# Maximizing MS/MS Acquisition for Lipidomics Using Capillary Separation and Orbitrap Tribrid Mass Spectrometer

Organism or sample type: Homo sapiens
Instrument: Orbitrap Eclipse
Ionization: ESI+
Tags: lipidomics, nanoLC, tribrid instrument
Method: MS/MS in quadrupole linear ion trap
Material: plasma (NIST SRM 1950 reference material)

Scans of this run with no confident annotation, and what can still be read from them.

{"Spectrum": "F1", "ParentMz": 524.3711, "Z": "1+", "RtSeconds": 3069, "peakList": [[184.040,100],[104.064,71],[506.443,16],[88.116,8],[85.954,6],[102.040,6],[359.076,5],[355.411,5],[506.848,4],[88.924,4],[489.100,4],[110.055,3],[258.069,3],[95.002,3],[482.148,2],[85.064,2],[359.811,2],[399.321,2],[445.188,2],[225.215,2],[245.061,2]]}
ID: Ion formula C26H55NO7P+; adduct and structure open. A better scan would help confirm this.

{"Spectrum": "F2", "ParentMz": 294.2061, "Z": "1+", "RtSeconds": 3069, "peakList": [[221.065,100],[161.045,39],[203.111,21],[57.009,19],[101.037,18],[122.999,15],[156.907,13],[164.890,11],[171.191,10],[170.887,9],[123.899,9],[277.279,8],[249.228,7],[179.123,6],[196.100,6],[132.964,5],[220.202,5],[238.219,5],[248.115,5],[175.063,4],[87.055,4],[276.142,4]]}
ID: Ion formula probably C17H28NO3+. Some main peaks are unassigned, so the spectrum may be mixed.

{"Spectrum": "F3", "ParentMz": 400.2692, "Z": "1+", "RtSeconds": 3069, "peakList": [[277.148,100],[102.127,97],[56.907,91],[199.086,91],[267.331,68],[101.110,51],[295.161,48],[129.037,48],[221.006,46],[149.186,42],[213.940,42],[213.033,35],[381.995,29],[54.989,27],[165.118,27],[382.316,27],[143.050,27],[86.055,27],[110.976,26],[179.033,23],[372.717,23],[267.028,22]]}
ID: Ion formula probably C21H38NO6+. Some main peaks are unassigned, so the spectrum may be mixed.

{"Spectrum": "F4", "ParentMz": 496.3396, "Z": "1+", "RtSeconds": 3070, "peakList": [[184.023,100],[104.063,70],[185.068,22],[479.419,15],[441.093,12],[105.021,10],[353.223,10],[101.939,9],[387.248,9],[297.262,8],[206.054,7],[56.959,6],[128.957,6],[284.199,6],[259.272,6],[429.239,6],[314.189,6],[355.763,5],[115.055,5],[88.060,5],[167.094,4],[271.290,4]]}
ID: Ion formula probably C24H51NO7P+.

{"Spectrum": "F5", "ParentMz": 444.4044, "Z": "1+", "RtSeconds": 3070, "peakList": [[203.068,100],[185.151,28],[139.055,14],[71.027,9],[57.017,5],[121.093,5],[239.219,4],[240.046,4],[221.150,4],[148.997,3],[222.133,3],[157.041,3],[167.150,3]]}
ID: Ion formula probably C26H54NO4+. A better scan would help confirm this. Some main peaks are unassigned, so the spectrum may be mixed.

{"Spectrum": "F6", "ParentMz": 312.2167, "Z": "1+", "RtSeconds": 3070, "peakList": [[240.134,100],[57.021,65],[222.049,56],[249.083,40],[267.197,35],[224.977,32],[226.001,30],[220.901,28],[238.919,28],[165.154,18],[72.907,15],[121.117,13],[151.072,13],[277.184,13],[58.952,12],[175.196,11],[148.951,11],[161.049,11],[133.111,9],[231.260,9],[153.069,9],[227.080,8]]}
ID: Ion formula probably C17H30NO4+. Some main peaks are unassigned, so the spectrum may be mixed.

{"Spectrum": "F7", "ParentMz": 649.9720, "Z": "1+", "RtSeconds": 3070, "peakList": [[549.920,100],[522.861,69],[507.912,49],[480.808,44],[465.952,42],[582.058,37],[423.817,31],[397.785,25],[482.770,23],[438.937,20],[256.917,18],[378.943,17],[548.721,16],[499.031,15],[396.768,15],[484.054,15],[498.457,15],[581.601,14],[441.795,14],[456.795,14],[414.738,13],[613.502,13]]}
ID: Reads as inorganic or metal-containing ion. (p = 0.65)

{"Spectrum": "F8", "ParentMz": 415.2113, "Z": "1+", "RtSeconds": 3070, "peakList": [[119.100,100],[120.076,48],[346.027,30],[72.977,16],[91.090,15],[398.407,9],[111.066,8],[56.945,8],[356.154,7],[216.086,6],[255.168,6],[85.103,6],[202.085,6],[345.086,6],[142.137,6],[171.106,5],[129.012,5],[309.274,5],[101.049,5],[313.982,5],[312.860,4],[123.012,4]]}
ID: Ion formula probably C24H31O6+. A better scan would help confirm this. Some main peaks are unassigned, so the spectrum may be mixed.

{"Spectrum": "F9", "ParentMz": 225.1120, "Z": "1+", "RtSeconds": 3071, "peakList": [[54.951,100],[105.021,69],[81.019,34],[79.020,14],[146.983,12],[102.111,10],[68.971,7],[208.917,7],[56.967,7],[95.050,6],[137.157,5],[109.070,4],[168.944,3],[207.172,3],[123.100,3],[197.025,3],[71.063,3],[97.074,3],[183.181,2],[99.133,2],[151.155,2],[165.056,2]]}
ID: Ion formula C12H17O4+; adduct and structure open. A better scan would help confirm this.

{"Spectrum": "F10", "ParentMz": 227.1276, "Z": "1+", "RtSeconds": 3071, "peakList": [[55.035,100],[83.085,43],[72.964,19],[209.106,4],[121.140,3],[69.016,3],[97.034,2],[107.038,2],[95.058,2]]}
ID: Ion formula C12H19O4+; adduct and structure open. A better scan would help confirm this. Some main peaks are unassigned, so the spectrum may be mixed.

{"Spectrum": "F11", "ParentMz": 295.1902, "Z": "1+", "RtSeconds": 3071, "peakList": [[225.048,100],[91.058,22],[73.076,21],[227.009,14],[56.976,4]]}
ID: Reads as siloxane background ion. A better scan would help confirm this. (p = 0.93)

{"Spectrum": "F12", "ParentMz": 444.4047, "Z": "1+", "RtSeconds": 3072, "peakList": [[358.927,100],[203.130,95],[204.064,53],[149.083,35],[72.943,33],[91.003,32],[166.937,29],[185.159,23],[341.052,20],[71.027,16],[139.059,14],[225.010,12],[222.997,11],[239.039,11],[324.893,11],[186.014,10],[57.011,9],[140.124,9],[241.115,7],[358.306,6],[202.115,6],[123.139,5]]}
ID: Ion formula probably C26H54NO4+. Some main peaks are unassigned, so the spectrum may be mixed.

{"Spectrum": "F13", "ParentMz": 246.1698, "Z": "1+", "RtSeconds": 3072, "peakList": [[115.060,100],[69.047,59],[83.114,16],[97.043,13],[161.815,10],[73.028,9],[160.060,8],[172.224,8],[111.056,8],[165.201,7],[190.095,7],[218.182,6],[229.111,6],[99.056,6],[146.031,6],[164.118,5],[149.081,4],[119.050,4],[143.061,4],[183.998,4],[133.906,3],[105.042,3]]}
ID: Ion formula probably C12H24NO4+. Some main peaks are unassigned, so the spectrum may be mixed.

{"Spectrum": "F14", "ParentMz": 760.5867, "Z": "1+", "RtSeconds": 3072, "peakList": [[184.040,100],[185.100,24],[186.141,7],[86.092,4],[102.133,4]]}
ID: Ion formula C42H83NO8P+; adduct and structure open. A better scan would help confirm this.

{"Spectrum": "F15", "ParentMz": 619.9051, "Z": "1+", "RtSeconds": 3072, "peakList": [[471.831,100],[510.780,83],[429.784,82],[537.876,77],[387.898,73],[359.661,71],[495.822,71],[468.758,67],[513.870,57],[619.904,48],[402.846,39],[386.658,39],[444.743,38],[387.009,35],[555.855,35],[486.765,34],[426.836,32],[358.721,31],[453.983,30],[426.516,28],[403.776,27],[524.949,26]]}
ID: Reads as inorganic or metal-containing ion. (p = 0.65)

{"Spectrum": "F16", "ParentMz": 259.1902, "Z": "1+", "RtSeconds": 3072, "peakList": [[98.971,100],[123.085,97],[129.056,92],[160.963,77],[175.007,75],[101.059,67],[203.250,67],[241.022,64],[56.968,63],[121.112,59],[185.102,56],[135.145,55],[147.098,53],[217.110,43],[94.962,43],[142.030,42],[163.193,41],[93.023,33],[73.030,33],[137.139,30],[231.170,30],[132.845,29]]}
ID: Ion formula probably C14H27O4+. Some main peaks are unassigned, so the spectrum may be mixed.

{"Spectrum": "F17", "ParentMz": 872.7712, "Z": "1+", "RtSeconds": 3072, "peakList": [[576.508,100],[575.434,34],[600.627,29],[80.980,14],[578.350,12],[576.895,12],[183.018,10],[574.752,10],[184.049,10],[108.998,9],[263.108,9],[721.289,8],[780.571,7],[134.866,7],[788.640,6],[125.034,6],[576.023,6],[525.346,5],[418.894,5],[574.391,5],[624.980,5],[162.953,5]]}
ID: Ion formula probably C55H102NO6+.

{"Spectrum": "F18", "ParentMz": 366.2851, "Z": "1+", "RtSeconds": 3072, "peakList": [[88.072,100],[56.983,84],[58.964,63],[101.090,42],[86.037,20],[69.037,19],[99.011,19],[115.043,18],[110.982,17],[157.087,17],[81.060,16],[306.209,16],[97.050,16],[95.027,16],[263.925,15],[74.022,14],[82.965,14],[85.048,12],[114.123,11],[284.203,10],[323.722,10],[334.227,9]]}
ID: Unknown.

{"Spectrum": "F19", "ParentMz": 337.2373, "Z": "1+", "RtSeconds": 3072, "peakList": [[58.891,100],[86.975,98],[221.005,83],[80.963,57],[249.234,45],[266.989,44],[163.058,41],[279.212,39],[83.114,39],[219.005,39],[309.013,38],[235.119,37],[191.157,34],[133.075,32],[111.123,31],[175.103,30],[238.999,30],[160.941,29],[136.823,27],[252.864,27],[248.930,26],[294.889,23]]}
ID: Ion formula probably C20H33O4+. Some main peaks are unassigned, so the spectrum may be mixed.

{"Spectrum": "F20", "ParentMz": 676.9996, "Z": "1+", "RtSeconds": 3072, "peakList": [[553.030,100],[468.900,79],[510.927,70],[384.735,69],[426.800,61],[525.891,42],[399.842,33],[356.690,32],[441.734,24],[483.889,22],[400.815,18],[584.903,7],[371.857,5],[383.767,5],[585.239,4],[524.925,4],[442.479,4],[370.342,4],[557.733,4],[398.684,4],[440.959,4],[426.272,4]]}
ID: Reads as inorganic or metal-containing ion. (p = 0.65)

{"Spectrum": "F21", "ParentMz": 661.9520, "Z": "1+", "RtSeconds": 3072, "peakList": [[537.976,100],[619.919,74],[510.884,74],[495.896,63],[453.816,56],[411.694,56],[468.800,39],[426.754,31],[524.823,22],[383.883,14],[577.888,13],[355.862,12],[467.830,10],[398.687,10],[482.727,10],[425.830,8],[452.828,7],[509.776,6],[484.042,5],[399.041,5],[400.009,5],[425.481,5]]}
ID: Reads as inorganic or metal-containing ion. (p = 0.65)

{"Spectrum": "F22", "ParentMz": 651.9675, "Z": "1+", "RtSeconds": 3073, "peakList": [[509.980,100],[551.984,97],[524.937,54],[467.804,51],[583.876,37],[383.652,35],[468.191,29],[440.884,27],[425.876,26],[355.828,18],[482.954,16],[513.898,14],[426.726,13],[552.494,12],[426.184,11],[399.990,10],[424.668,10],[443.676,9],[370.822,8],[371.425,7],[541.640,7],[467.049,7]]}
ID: Reads as inorganic or metal-containing ion. (p = 0.65)
